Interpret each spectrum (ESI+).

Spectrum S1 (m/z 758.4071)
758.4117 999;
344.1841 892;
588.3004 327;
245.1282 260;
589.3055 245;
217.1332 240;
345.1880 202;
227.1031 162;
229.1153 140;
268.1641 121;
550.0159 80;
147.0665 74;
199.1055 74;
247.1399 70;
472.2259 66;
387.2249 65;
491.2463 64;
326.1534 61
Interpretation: C37H56N7O10+; most likely C37H55N7O10 as [M+H]+. No structure assigned. Retention 191 s.
Peak assignments: 147.0665 C7H7N4+; 217.1332 C13H17N2O+; 245.1282 C14H17N2O2+; 247.1399 C9H19N4O4+; 268.1641 C13H22N3O3+; 589.3055 C31H45N2O9+; 758.4117 C37H56N7O10+ (precursor)
Ranked candidates for C37H55N7O10 [M+H]+: 0.22 CC(NC(=O)C(N)C(C)C)C(=O)N1CCCC1C(=O)NC(Cc1ccccc1)C(=O)N1CCCC1C(=O)NC(CCC(=O)O)C(=O)NC(C(=O)O)C(C)C (in silico); 0.78 other

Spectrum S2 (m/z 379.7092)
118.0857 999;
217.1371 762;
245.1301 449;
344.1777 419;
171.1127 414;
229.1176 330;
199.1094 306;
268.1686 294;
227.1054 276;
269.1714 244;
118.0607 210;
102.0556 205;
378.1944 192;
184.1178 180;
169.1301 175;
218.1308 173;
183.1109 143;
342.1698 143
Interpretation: Small ions: 118.0857 C5H12NO2+, 102.0556 C4H8NO2+. No confident formula. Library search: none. Retention 191 s.

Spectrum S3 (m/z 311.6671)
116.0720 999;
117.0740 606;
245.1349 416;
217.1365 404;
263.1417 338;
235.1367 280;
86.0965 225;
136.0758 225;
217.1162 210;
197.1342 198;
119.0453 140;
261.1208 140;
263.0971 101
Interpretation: Small ions: 86.0965 C5H12N+. No confident formula. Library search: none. Retention 192 s.

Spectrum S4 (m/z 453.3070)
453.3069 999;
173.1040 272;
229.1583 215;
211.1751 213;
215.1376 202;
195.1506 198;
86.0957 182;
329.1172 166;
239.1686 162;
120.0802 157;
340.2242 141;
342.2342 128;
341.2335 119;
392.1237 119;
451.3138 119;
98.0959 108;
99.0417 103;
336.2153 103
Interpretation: Small ions: 98.0959 C6H12N+, 86.0957 C5H12N+. No confident formula. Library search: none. Retention 192 s.

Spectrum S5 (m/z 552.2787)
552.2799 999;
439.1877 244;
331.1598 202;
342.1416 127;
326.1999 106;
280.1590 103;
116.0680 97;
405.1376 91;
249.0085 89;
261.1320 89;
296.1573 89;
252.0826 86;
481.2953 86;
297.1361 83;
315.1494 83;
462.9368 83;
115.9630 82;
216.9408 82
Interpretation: C27H39N5NaO6+; most likely C27H39N5O6 as [M+Na]+. No structure assigned. A better scan would help confirm this. Retention 195 s.
Peak assignments: 249.0085 C8H6N2NaO6+; 315.1494 C12H24N2NaO6+; 405.1376 C21H22N2NaO5+; 439.1877 C24H27N2O6+; 552.2799 C27H39N5NaO6+ (precursor)
Ranked candidates for C27H39N5O6 [M+Na]+: 0.35 CCC(C)C(NC(=O)C1CCCN1C(=O)C(Cc1ccccc1)NC(=O)C1CCCN1C(=O)CN)C(=O)O; 0.08 CC(C)CC(NC(=O)C1CCCN1C(=O)C(Cc1ccccc1)NC(=O)C1CCCN1C(=O)CN)C(=O)O; 0.57 other

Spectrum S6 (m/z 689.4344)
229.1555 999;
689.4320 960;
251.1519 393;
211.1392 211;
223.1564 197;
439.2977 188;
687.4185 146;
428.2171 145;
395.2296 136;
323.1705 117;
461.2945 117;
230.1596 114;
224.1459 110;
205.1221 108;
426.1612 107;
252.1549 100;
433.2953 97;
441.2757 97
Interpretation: C34H57N8O7+; most likely C34H56N8O7 as [M+H]+. No structure assigned. A better scan would help confirm this. Retention 196 s.
Peak assignments: 205.1221 C13H17O2+; 689.4320 C34H57N8O7+ (precursor)
Ranked candidates for C34H56N8O7 [M+H]+: 0.25 CC(C)CC(NC(=O)C1CCCN1C(=O)C(CC(C)C)NC(=O)C1CCCN1C(=O)C(CC(C)C)NC(=O)C(N)Cc1cnc[nH]1)C(=O)O; 0.75 other

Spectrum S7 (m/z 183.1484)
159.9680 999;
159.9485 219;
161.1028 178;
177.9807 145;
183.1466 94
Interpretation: Ion formula probably C10H19N2O+. A better scan would help confirm this. Some main peaks are unassigned, so the spectrum may be mixed. Retention 200 s.

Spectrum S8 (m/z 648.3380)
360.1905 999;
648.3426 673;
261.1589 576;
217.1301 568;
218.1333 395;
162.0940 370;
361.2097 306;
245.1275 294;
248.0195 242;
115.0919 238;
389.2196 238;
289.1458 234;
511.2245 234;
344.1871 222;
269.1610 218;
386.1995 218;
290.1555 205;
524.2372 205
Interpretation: C35H46N5O7+; most likely C35H45N5O7 as [M+H]+. No structure assigned. A better scan would help confirm this. Retention 207 s.
Peak assignments: 245.1275 C14H17N2O2+; 261.1589 C15H21N2O2+; 289.1458 C18H17N4+; 648.3426 C35H46N5O7+ (precursor)

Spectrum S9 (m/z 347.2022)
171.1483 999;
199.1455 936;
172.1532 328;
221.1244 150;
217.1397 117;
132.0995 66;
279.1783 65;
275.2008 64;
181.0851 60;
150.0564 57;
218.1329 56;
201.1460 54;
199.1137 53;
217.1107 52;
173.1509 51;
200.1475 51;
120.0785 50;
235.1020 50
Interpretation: No confident formula. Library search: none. Retention 212 s.

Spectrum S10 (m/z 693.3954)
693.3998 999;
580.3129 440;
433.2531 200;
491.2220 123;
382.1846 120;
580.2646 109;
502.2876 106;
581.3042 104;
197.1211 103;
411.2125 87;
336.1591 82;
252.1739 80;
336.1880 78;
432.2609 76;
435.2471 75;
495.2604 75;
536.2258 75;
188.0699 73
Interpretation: C35H54N6NaO7+; most likely C35H54N6O7 as [M+Na]+. No structure assigned. Another ion of the same compound would help confirm this. Retention 214 s.
Peak assignments: 188.0699 C11H10NO2+; 693.3998 C35H54N6NaO7+ (precursor)

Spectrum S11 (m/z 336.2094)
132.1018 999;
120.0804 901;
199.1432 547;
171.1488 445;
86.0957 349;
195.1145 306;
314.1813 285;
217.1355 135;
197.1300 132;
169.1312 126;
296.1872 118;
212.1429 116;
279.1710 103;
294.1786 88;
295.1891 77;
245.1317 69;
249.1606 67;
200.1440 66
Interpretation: Small ions: 86.0957 C5H12N+. No confident formula. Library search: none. Retention 215 s.

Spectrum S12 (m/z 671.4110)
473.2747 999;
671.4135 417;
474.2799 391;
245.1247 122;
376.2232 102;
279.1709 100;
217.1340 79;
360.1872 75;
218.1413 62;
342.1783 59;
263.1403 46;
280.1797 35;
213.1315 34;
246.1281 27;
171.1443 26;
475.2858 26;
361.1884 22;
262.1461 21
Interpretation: [M+H]+ of C35H54N6O7; a weak lead is CC(C)CC(NC(=O)C(Cc1ccccc1)NC(=O)C1CCCN1C(=O)C1CCCN1C(=O)C(NC(=O)C(N)C(C)C)C(C)C)C(=O)O or something close to it. Retention 219 s.
Peak assignments: 217.1340 C13H17N2O+; 671.4135 C35H55N6O7+ (precursor)
Ranked candidates for C35H54N6O7 [M+H]+: 0.57 CC(C)CC(NC(=O)C(Cc1ccccc1)NC(=O)C1CCCN1C(=O)C1CCCN1C(=O)C(NC(=O)C(N)C(C)C)C(C)C)C(=O)O; 0.05 CCC(C)C(NC(=O)C(Cc1ccccc1)NC(=O)C1CCCN1C(=O)C1CCCN1C(=O)C(NC(=O)C(N)C(C)C)C(C)C)C(=O)O (in silico); 0.38 other

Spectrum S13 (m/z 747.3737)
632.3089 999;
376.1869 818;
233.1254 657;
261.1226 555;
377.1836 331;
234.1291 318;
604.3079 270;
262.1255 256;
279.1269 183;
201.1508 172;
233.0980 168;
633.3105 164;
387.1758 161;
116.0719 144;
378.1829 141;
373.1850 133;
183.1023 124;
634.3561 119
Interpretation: C39H51N6O9+; most likely C39H50N6O9 as [M+H]+. No structure assigned. A better scan would help confirm this. Retention 223 s.
Peak assignments: 116.0719 C5H10NO2+; 183.1023 C10H15O3+; 233.0980 C6H13N6O4+; 261.1226 C14H17N2O3+; 279.1269 C9H19N4O6+; 632.3089 C34H42N5O7+; 634.3561 C35H48N5O6+

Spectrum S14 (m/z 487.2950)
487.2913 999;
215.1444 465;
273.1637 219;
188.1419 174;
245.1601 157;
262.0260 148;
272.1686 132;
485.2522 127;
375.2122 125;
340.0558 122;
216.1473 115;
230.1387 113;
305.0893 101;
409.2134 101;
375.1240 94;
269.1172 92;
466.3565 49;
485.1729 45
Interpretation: Ion formula probably C26H39N4O5+. A better scan would help confirm this. Retention 226 s.
Peak assignments: 188.1419 C13H18N+; 215.1444 C15H19O+; 230.1387 C11H20NO4+; 245.1601 C10H21N4O3+; 269.1172 C17H17O3+; 305.0893 C13H13N4O5+; 409.2134 C24H29N2O4+; 487.2913 C26H39N4O5+ (precursor)

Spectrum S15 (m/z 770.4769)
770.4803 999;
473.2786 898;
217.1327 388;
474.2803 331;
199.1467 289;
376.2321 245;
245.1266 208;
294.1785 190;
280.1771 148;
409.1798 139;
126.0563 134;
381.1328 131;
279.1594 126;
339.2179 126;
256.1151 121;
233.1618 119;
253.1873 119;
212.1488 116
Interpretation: C40H64N7O8+; most likely C40H63N7O8 as [M+H]+. No structure assigned. Likely class: Polypeptides. A better scan would help confirm this. Retention 226 s.
Peak assignments: 126.0563 C6H8NO2+; 199.1467 C15H19+; 212.1488 C9H18N5O+; 217.1327 C13H17N2O+; 245.1266 C14H17N2O2+; 770.4803 C40H64N7O8+ (precursor)
Ranked candidates for C40H63N7O8 [M+H]+: 0.13 CC(C)CC(NC(=O)C(Cc1ccccc1)NC(=O)C1CCCN1C(=O)C1CCCN1C(=O)C(NC(=O)C(NC(=O)C(N)C(C)C)C(C)C)C(C)C)C(=O)O (in silico); 0.87 other

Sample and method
Organism or sample type: Staphylococcus aureus
Mass spectrometer: maXis
Run details: material: bacterial isolate extract; extract: ethyl acetate/methanol 50/50, SPE Oasis HLB; clinical group: atopic dermatitis
Project: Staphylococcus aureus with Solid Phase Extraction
Tags: metabolomics, LC-MS
